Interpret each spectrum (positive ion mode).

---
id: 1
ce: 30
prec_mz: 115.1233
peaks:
  72.0810: 100  # C4H10N+ (C2H5N lost)
  87.0622: 6
Interpretation: The ion is C6H15N2+. A better scan would help confirm this. Eluted at 847 s.

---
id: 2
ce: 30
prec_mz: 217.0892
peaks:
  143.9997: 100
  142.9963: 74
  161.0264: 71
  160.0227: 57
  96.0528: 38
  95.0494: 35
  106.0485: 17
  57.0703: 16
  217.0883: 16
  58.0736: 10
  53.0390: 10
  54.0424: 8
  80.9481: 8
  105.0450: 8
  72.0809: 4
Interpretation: Likely magnesium adduct ion: MgC4H16N3O4Na+. Eluted at 847 s.

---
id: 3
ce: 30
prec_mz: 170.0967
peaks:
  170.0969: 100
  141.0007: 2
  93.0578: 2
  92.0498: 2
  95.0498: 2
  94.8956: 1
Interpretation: The ion is C12H12N+. Eluted at 849 s.

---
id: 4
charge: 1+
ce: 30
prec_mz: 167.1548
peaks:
  167.1549: 100  # precursor
  125.1077: 8  # C7H13N2+ (C3H6 lost)
  127.0678: 2
Interpretation: The ion is C10H19N2+. A better scan would help confirm this. Eluted at 849 s.

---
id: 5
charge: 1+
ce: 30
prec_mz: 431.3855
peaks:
  95.0860: 100  # C7H11+
  228.1962: 93  # C13H26NO2+
  81.0703: 91  # C6H9+
  83.0862: 71  # C6H11+
  107.0862: 66  # C8H11+
  59.9621: 61
  60.0383: 53
Interpretation: Tentative composition C24H51N2O4+. A better scan would help confirm this. Eluted at 850 s.

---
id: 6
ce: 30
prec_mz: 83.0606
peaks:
  83.0606: 100  # precursor
  56.0499: 3  # C3H6N+ (HCN lost)
  55.0545: 1
Interpretation: Ion C4H7N2+, likely [M+H]+ of C4H6N2; structure open. A better scan would help confirm this. Eluted at 850 s.
Possible structures for C4H6N2 [M+H]+ (probability): 0.31 Fomepizole, Cc1cn[nH]c1; 0.05 4-methylimidazole, Cc1cnc[nH]1; 0.03 N-methylpyrazole, Cn1cccn1; 0.03 5-methyl-1H-pyrazole, Cc1ccn[nH]1; 0.03 1-Methylimidazole, Cn1ccnc1; 0.55 something else

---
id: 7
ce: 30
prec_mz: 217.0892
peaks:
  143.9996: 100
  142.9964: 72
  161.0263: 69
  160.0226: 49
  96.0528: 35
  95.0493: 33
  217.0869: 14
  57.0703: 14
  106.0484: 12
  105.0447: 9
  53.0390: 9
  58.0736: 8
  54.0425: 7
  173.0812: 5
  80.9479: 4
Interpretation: Likely magnesium adduct ion: MgC4H16N3O4Na+. Eluted at 851 s.

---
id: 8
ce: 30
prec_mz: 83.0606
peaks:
  83.0606: 100  # precursor
  56.0498: 3  # C3H6N+ (HCN lost)
  55.0546: 1
Interpretation: Ion C4H7N2+, likely [M+H]+ of C4H6N2; structure open. A better scan would help confirm this. Eluted at 853 s.
Possible structures for C4H6N2 [M+H]+ (probability): 0.31 Fomepizole, Cc1cn[nH]c1; 0.05 4-methylimidazole, Cc1cnc[nH]1; 0.03 N-methylpyrazole, Cn1cccn1; 0.03 5-methyl-1H-pyrazole, Cc1ccn[nH]1; 0.03 1-Methylimidazole, Cn1ccnc1; 0.55 something else

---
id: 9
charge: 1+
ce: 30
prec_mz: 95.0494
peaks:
  95.0495: 100  # precursor
  67.0545: 16  # C5H7+ (CO lost)
  53.0391: 12  # C4H5+ (C2H2O lost)
Interpretation: Ion C6H7O+, likely [M+H]+ of C6H6O; structure open. Eluted at 853 s.
Possible structures for C6H6O [M+H]+ (probability): 0.41 Phenol, Oc1ccccc1; 0.04 bicyclo[2.2.0]hex-5-en-2-one, O=C1CC2C=CC12; 0.55 something else

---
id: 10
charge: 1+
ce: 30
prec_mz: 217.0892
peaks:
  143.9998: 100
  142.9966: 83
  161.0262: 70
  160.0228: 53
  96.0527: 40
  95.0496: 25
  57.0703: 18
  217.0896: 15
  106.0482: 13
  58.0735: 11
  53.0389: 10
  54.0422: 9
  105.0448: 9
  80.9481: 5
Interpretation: Likely magnesium adduct ion: MgC4H16N3O4Na+. Eluted at 854 s.

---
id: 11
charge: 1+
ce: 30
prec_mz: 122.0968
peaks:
  122.0968: 100  # precursor
  79.0543: 1  # C6H7+ (C2H5N lost)
  81.0699: 1  # C6H9+ (C2H3N lost)
Interpretation: The ion is C8H12N+. A better scan would help confirm this. Eluted at 854 s.

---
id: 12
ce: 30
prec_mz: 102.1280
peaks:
  102.1280: 100  # precursor
  74.0966: 15  # C4H12N+ (C2H4 lost)
  60.0812: 14  # C3H10N+ (C3H6 lost)
  58.0655: 6  # C3H8N+ (C3H8 lost)
  72.0812: 3  # C4H10N+ (C2H6 lost)
  74.0604: 3
  60.0445: 1
Interpretation: The ion is C6H16N+. Class: Organonitrogen compounds. A better scan would help confirm this. Eluted at 855 s.

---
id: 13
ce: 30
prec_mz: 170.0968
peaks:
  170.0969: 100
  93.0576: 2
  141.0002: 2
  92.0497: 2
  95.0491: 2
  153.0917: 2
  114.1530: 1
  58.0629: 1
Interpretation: The ion is C12H12N+. Eluted at 855 s.

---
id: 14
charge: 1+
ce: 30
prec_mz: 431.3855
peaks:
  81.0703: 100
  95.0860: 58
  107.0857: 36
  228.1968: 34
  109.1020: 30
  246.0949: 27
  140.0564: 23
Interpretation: Ranked ion formulas (unconfirmed): C24H51N2O4+ (score 0.71, explains 66%). Under C24H51N2O4+: assigned ions: 228.1968 C13H26NO2+, 109.1020 C8H13+, 107.0857 C8H11+, 95.0860 C7H11+, 81.0703 C6H9+. Eluted at 856 s.

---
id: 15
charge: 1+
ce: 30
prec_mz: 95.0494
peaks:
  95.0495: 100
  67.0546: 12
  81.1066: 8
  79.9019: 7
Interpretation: Tentative composition C6H7O+. Eluted at 857 s.

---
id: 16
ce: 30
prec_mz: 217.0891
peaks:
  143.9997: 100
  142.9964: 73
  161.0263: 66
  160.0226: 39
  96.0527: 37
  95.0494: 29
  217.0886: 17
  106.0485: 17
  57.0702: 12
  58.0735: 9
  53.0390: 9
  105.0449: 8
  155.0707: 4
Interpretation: Likely magnesium adduct ion: MgC4H16N3O4Na+. Eluted at 857 s.

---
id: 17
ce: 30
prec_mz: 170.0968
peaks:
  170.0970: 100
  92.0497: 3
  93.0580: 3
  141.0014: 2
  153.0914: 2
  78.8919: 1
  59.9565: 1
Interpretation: The ion is C12H12N+. Eluted at 858 s.

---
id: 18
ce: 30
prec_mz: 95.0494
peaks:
  95.0495: 100  # precursor
  67.0544: 9  # C5H7+ (CO lost)
  66.9501: 8
Interpretation: The ion is C6H7O+. A better scan would help confirm this. Eluted at 860 s.
Possible structures for C6H6O [M+H]+ (probability): 0.24 bicyclo[3.1.0]hex-1(5)-en-6-one, O=c1c2c1CCC2; 0.07 3-methylpenta-1,2,4-trien-1-one, C=CC(C)=C=C=O; 0.69 something else

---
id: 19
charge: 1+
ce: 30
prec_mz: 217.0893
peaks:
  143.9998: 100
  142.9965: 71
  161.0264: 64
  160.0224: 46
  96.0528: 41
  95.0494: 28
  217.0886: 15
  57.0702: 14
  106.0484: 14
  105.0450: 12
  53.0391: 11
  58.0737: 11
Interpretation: Likely magnesium adduct ion: MgC4H16N3O4Na+. Eluted at 860 s.

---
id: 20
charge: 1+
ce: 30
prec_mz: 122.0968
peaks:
  122.0968: 100  # precursor
  79.0544: 1  # C6H7+ (C2H5N lost)
  81.0702: 1  # C6H9+ (C2H3N lost)
Interpretation: The ion is C8H12N+. A better scan would help confirm this. Eluted at 860 s.

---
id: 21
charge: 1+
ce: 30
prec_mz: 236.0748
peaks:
  219.0481: 100  # C12H11O2S+ (NH3 lost)
  141.0006: 15  # C6H5O2S+ from *S(=O)(=O)c1ccccc1
  200.1218: 9
  160.9900: 7
  137.9209: 7
  79.8738: 6
  82.1047: 6
Interpretation: Likely Diphenylsulfone, O=S(=O)(c1ccccc1)c1ccccc1 (C12H10O2S, [M+NH4]+). Class: Benzene and substituted derivatives. A better scan would help confirm this. Eluted at 862 s.
Possible structures for C12H10O2S [M+NH4]+ (probability): 0.89 Diphenylsulfone, O=S(=O)(c1ccccc1)c1ccccc1; 0.11 something else

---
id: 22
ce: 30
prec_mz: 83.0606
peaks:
  83.0606: 100  # precursor
  56.0499: 2  # C3H6N+ (HCN lost)
  55.0546: 1
  73.0622: 1
Interpretation: Ion C4H7N2+, likely [M+H]+ of C4H6N2; structure open. Eluted at 863 s.
Possible structures for C4H6N2 [M+H]+ (probability): 0.31 Fomepizole, Cc1cn[nH]c1; 0.04 1-Methylimidazole, Cn1ccnc1; 0.04 4-methylimidazole, Cc1cnc[nH]1; 0.61 something else

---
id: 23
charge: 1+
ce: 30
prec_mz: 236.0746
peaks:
  219.0483: 100  # C12H11O2S+ (NH3 lost)
  141.0005: 24  # C6H5O2S+ (C6H9N lost)
  152.1583: 7
  202.8455: 6
  70.9491: 5
Interpretation: Tentative composition C12H14NO2S+. Eluted at 865 s.

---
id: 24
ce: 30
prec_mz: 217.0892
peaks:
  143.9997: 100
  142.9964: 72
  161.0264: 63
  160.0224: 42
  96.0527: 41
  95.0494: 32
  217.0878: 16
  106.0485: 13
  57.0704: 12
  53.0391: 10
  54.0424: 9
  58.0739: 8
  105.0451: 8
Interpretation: Likely magnesium adduct ion: MgC4H16N3O4Na+. Eluted at 866 s.

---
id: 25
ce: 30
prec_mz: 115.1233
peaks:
  72.0810: 100  # C4H10N+ (C2H5N lost)
  98.0966: 10  # C6H12N+ (NH3 lost)
  55.0546: 10  # C4H7+ (C2H8N2 lost)
  94.0242: 7
Interpretation: Ion C6H15N2+, likely [M+H]+ of C6H14N2; structure open. Eluted at 868 s.

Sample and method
Organism: Homo sapiens
MS platform: Thermo Q Exactive Plus Orbitrap
Time: time point 18
Method: HILIC, positive mode
Material: jejunum lumen supernatant
Sample: factor: Time point 18
Study: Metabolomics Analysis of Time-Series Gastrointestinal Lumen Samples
